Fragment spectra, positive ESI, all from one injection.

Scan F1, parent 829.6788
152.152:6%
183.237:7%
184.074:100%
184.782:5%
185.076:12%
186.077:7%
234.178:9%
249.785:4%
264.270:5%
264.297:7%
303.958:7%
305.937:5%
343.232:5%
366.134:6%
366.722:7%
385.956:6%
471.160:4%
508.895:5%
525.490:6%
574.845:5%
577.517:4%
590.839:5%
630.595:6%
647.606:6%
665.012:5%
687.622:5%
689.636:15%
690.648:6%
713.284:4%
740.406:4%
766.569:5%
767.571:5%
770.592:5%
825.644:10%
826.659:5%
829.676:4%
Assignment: Ion formula probably C47H94N2O7P+. tR 8.1 min.

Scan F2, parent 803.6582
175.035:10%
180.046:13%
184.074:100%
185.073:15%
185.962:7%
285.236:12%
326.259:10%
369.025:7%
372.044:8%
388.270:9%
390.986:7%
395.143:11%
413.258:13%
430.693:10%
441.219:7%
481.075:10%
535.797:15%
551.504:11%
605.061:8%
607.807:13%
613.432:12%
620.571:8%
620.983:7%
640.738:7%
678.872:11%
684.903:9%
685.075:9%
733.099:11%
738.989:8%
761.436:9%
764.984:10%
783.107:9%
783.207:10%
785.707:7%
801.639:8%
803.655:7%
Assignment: Ion formula probably C45H92N2O7P+. tR 6.9 min.

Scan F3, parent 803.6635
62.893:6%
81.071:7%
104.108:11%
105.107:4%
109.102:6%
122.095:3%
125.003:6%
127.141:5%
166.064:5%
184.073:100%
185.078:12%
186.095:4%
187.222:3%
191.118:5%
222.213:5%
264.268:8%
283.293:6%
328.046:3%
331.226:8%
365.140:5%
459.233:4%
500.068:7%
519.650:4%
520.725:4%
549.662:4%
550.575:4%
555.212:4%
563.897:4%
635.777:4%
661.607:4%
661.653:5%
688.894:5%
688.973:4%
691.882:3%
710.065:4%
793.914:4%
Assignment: Main product ions: 184.073 C5H15NO4P+, 104.108 C5H14NO+. A weak lead: SM 40:1;O3, C45H91N2O7P, [M+H]+. tR 7.9 min.

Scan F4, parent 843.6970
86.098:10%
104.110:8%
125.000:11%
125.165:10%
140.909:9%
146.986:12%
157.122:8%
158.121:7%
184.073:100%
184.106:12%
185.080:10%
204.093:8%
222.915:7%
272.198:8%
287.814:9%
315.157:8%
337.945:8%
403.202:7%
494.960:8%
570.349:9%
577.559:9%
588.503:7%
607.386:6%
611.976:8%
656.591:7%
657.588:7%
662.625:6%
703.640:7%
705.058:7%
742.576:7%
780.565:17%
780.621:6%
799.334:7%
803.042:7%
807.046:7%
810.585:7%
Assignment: Assigned ions: 185.080 C9H13O4+, 184.073 C5H15NO4P+, 125.000 C2H6O4P+. A weak lead: PC O-40:3, C48H92NO7P, [M+NH4]+. tR 8.5 min.

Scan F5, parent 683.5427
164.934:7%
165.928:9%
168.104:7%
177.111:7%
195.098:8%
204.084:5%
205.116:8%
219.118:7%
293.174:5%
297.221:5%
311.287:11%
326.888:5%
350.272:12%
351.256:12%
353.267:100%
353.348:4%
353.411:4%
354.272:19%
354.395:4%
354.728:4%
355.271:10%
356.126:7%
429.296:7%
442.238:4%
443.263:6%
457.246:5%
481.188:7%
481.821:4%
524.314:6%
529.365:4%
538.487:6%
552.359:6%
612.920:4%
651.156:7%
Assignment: Composition C38H76NaO8+; not identified further. This scan alone may not settle the call. tR 8.4 min.

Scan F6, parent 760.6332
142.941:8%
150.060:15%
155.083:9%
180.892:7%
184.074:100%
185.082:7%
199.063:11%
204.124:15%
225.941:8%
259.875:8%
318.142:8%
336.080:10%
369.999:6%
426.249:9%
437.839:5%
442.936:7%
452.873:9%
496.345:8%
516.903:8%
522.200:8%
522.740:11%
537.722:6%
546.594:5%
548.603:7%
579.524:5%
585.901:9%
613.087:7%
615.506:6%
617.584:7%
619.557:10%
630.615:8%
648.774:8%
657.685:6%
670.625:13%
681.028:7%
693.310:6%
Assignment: Peaks explained: 670.625 C41H85NO3P+, 184.074 C5H15NO4P+, 155.083 C5H16O3P+. Ion formula probably C42H87N3O6P+. tR 7.5 min.

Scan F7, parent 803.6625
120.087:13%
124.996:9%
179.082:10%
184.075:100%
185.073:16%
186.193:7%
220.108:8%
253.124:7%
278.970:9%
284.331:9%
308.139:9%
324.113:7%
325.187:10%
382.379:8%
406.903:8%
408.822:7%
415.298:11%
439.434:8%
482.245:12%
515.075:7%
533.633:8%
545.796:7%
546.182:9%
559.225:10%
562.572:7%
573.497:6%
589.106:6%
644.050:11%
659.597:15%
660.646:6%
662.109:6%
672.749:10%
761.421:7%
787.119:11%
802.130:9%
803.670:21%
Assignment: Ion formula probably C45H92N2O7P+. tR 7.3 min.

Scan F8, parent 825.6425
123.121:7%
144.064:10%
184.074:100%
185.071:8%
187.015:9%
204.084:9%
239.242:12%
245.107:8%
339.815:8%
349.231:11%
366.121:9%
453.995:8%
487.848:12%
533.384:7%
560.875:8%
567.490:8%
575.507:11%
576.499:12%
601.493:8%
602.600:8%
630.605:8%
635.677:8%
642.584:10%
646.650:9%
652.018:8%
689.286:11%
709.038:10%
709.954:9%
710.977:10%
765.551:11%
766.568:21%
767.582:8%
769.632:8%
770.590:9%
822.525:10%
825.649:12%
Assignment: Ion formula probably C47H90N2O7P+. This scan alone may not settle the call. tR 8.3 min.

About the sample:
MS platform: maXis
Study design: Cystic fibrosis bacterial and fungal isolates were grown in artificial sputum medium in plate format and profiled by LC-MS/MS. The design is a collection of isolates with blanks and mixed-culture controls, not a designed comparison.
Sample metadata: run type: blank
Dataset: CF Strains ASM Media
